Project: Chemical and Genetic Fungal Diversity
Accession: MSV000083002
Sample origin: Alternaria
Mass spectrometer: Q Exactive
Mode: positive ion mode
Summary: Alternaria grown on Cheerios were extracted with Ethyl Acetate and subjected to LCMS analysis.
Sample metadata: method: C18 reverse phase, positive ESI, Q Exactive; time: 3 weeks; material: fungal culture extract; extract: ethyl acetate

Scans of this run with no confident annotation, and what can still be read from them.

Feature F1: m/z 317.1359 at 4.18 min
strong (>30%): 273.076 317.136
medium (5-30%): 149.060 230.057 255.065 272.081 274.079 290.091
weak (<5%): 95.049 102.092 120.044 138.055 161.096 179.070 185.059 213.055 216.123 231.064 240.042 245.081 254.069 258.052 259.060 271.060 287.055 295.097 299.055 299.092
Reads as calcium adduct ion (CaC10H26N2O5Na+). Estimated probability 0.56.

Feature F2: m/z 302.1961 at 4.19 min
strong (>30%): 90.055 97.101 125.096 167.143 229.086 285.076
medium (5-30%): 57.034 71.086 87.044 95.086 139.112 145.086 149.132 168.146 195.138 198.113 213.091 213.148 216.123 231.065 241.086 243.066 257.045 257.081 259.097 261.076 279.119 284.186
Losses from the precursor: H2O to 284.186. Peaks explained: 167.143 C11H19O+, 125.096 C8H13O+, 97.101 C7H13+, 90.055 C3H8NO2+. Ion C15H28NO5+, likely [M+H]+ of C15H27NO5; structure open. Likely class: Carboxylic acids and derivatives. Estimated probability 0.95.

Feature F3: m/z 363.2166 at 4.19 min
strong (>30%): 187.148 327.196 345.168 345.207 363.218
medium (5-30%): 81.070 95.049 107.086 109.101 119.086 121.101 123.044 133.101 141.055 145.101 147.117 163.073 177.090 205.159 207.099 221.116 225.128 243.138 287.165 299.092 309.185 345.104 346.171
Losses from the precursor: H2O to 345.207, 2 H2O to 327.196, 3 H2O to 309.185. Fragments: 345.207 C21H29O4+, 187.148 C14H19+. Ion formula C21H31O5+; adduct and structure open. Estimated probability 1.00.

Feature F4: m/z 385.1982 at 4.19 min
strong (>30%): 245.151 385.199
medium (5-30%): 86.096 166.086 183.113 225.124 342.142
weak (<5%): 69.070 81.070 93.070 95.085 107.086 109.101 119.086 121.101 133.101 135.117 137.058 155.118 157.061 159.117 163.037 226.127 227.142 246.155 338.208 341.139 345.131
Fragments with one fitting formula: 157.061 C6H9N2O3+, 155.118 C8H15N2O+, 86.096 C5H12N+. Tentative formulas, best first: C19H25N6O3+, score 0.13.

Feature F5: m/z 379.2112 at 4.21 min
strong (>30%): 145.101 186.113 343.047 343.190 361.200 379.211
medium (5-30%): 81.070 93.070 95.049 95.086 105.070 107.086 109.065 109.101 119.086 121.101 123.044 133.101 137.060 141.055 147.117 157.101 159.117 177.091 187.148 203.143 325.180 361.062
Losses from the precursor: H2O to 361.200, 2 H2O to 343.190, 3 H2O to 325.180. Fragments: 343.190 C21H27O4+, 145.101 C11H13+. Ion C21H31O6+, likely [M+H]+ of C21H30O6; structure open. Estimated probability 0.83.

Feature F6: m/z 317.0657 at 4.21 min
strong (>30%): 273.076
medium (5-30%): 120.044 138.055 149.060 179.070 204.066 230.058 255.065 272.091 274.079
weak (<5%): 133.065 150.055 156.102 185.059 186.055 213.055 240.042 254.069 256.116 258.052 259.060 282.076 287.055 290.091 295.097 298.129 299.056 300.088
Losses from the precursor: CO2 to 273.076. Fragments: 273.076 C15H13O5+, 255.065 C15H11O4+, 149.060 C9H9O2+. Best ion formula, uncertain: C16H13O7+. Estimated probability 0.63.

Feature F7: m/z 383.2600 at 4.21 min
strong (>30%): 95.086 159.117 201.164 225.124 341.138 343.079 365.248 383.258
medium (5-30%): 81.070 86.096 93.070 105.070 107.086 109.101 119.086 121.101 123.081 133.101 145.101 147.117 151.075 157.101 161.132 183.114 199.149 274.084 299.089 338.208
Fragments with one fitting formula: 159.117 C12H15+, 107.086 C8H11+, 95.086 C7H11+.

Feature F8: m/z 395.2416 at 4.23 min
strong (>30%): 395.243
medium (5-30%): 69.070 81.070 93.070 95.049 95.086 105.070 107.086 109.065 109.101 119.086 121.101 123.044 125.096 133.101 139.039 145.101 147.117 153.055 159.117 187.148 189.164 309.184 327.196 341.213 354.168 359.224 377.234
Peaks explained: 377.234 C22H33O5+, 145.101 C11H13+, 139.039 C7H7O3+. Ion C22H35O6+, likely [M+H]+ of C22H34O6; structure open. Estimated probability 0.84.
Possible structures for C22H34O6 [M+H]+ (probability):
Guignardone W, COC1CC(O)C2=C(CC3C(C(C)=CCC(O)C(C)(C)O)CCC3(C)O2)C1=O: 0.35
something else: 0.65
